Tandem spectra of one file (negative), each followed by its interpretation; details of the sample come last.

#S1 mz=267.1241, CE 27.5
peak 59.014 100 = C2H3O2- / peak 223.134 9 = C13H19O3- loss of CO2
Interpretation: Likely formula C14H20O5 ([M-H]-, ion C14H19O5-).

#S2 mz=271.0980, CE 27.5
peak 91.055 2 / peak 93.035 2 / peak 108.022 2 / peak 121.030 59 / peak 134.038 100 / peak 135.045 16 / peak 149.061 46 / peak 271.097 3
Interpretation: Candidate ion formulas, none certain: C16H15O4-, score 0.86. If C16H15O4-: fragment formulas: 149.061 C9H9O2-, 135.045 C8H7O2-, 121.030 C7H5O2-. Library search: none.

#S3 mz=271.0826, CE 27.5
peak 109.030 100 = C6H5O2- loss of C6H10O5
Interpretation: Ion formula C12H15O7-; adduct and structure open.

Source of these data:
Organism listed for the study: Cercis glabra
Mass spectrometer: Q Exactive
Title: Reference metabolome of Cercis glabra, several tissues, redundant spectra removed
